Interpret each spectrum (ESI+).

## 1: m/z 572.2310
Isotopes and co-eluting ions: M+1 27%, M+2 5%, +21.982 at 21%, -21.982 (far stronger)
73.0280; 5 "C3H5O2+"
89.0591; 40 "C4H9O2+"
128.0314; 7 "C3H7NNaO3+"
133.0851; 24 "C6H13O3+"
155.9846; 5
171.1219; 6
177.1111; 10
219.1092; 9 "C10H16N2NaO2+"
247.1046; 7 "C11H16N2NaO3+"
250.7796; 6
259.8983; 6
322.1353; 10 "C13H21N3NaO5+"
333.1513; 10
334.1357; 23 "C14H21N3NaO5+"
348.1161; 10
352.1469; 56 "C14H23N3NaO6+"
439.1933; 8
451.1939; 17
469.2041; 83
485.2002; 7 "C24H29N4O7+ loss of CH6NNaO2"
497.1989; 15 "C23H30N4NaO7+ loss of C2H5NO2"
515.2094; 75
540.5358; 5
542.2198; 14 "C24H33N5NaO8+ loss of CH2O"
554.2197; 38 "C25H33N5NaO8+ loss of H2O"
572.2302; 1000 "C25H35N5NaO9+ (precursor)"
Assignment: C25H35N5NaO9+; most likely C25H35N5O9 as [M+Na]+. No structure assigned. Class: Polypeptides. Estimated probability 0.88. RT = 7.7 min Collision energy 35.

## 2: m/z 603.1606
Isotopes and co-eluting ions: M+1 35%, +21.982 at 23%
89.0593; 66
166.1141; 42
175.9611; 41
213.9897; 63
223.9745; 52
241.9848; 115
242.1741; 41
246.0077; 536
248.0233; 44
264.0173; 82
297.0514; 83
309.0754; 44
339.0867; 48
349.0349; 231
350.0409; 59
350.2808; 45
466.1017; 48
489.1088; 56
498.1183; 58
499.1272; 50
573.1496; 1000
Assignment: Precursor loses CH2O to 573.1496. RT = 7.7 min Collision energy 35.

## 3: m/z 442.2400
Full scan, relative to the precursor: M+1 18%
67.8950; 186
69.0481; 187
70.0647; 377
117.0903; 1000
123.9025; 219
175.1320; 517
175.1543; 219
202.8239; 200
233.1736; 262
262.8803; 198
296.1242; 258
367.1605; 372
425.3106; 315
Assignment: No annotation. RT = 7.7 min Collision energy 35.

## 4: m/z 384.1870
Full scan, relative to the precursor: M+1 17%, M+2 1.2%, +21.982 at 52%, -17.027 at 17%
70.0646; 1000 "C4H8N+"
114.0543; 109 "C5H8NO2+"
141.1015; 59 "C7H13N2O+"
142.0491; 111 "C6H8NO3+"
169.0962; 54 "C8H13N2O2+"
171.0753; 42 "C7H11N2O3+"
181.0599; 95 "C8H9N2O3+"
186.1227; 134 "C8H16N3O2+"
199.0703; 58 "C8H11N2O4+"
268.1279; 100 "C12H18N3O4+"
296.1228; 598 "C13H18N3O5+ loss of C3H8N2O"
366.1765; 83 "C16H24N5O5+ loss of H2O"
367.1607; 81
Assignment: C16H26N5O6+; most likely C16H25N5O6 as [M+H]+. No structure assigned. Estimated probability 0.82. RT = 7.7 min Collision energy 35.
Ranked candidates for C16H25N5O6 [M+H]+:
- 19% CC(NC(=O)C1CCCN1C(=O)CNC(=O)C1CC(O)CN1C=O)C(N)=O (in silico)
- 81% not listed

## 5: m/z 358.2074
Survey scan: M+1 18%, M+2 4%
70.0647; 930 "C4H8N+"
86.0596; 98 "C4H8NO+"
114.0544; 150 "C5H8NO2+"
115.0860; 1000 "C5H11N2O+"
142.0492; 180 "C6H8NO3+"
169.0603; 45 "C7H9N2O3+"
171.0758; 90 "C7H11N2O3+"
181.0601; 105 "C8H9N2O3+"
199.0705; 76 "C8H11N2O4+"
268.1286; 69 "C12H18N3O4+ loss of C3H10N2O"
295.1390; 429 "C13H19N4O4+ loss of C2H9NO"
296.1234; 198
313.1497; 268 "C13H21N4O5+ loss of C2H7N"
Assignment: Ion formula probably C15H28N5O5+. This scan alone may not settle the call. Estimated probability 0.70. RT = 7.7 min Collision energy 35.

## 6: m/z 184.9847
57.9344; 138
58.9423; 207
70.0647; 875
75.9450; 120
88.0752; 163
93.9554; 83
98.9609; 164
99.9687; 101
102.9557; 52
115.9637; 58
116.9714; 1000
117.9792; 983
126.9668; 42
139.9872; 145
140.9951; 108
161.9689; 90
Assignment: Likely inorganic or metal-containing ion. Estimated probability 0.80. The spectrum may be mixed. RT = 7.7 min Collision energy 35.

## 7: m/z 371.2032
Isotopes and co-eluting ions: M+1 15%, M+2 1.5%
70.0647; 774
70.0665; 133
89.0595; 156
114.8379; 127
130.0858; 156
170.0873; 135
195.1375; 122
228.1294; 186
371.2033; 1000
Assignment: Unassigned. RT = 7.7 min Collision energy 35.

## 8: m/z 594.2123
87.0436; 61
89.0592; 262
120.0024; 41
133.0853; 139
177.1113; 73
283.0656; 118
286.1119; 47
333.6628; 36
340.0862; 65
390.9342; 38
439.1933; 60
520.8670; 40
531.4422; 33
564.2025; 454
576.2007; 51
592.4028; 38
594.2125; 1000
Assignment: Unknown. The spectrum may be mixed. RT = 7.7 min Collision energy 35.

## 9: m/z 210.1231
70.0647; 479 "C4H8N+"
74.9026; 57
113.0706; 81 "C5H9N2O+ loss of C5H7NO"
139.1226; 69 "C8H15N2+ loss of C2HNO2"
210.1230; 1000 "C10H16N3O2+ (precursor)"
Assignment: C10H16N3O2+; most likely C10H15N3O2 as [M+H]+. No structure assigned. Estimated probability 0.74. RT = 7.8 min Collision energy 35.

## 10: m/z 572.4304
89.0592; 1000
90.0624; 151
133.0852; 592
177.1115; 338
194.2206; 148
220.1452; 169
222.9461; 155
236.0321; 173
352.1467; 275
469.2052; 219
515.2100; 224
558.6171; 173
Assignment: No annotation. The spectrum may be mixed. RT = 7.8 min Collision energy 35.

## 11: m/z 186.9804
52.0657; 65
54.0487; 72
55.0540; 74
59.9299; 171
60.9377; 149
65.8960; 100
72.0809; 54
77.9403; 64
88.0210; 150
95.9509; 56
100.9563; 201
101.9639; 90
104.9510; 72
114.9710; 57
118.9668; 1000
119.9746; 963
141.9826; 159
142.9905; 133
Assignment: Likely inorganic or metal-containing ion. Estimated probability 0.80. RT = 7.8 min Collision energy 35.

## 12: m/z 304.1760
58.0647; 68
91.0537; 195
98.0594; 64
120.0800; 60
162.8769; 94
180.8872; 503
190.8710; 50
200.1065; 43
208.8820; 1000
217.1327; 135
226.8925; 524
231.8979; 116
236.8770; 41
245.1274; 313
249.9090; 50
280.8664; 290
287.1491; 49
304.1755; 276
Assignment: Unknown. The spectrum may be mixed. RT = 7.8 min Collision energy 35.

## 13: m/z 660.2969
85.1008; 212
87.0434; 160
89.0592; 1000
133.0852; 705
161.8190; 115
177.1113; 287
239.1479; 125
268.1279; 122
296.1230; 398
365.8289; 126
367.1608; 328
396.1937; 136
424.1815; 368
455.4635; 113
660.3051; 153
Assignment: No annotation. The spectrum may be mixed. RT = 7.8 min Collision energy 35.

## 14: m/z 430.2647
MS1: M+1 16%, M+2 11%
86.0959; 1000 "C5H12N+"
139.1802; 151
143.1176; 189 "C7H15N2O+"
235.7876; 153
257.9026; 143
284.1951; 156 "C14H26N3O3+"
340.7970; 131
Assignment: Ion formula probably C19H36N5O6+. This scan alone may not settle the call. Estimated probability 0.70. RT = 7.8 min Collision energy 35.

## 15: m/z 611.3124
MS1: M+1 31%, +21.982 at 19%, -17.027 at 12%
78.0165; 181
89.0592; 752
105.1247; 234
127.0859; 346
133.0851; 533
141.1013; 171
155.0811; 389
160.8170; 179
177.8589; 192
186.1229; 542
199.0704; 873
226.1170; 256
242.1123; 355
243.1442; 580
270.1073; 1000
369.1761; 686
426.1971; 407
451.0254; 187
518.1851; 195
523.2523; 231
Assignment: No annotation. RT = 7.9 min Collision energy 35.

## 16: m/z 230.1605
72.0439; 41 "C3H6NO+"
100.0751; 1000 "C5H10NO+"
114.0907; 93 "C6H12NO+"
213.1588; 43
Assignment: Ion formula probably C9H20N5O2+. Estimated probability 0.84. The spectrum may be mixed. RT = 7.9 min Collision energy 35.

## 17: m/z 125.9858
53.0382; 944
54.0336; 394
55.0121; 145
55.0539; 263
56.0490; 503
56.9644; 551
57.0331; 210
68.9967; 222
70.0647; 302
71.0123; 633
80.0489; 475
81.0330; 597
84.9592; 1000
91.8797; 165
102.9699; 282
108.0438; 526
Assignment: Not annotated. The spectrum may be mixed. RT = 7.9 min Collision energy 35.

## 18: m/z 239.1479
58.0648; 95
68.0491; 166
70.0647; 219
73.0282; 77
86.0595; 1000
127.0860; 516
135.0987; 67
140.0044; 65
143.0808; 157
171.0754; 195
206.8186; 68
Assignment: No annotation. RT = 7.9 min Collision energy 35.

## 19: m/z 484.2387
70.0647; 1000 "C4H8N+"
147.8080; 116
148.8281; 116
183.1482; 167 "C10H19N2O+"
277.7592; 123
291.7852; 131
296.1230; 485 "C13H18N3O5+"
381.2143; 391
Assignment: C21H34N5O8+; most likely C21H33N5O8 as [M+H]+. No structure assigned. This scan alone may not settle the call. Estimated probability 0.78. RT = 7.9 min Collision energy 35.

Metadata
Organism or sample type: Homo sapiens
Acquired on: Obitrap ID-X Tribrid
Sample metadata: clinical group: deceased body donor; material: tibial bone; time: 2-10 days (fresh, pre-placement); method: HILIC, positive ESI, metabolomics; decomposition stage: Fresh
Title: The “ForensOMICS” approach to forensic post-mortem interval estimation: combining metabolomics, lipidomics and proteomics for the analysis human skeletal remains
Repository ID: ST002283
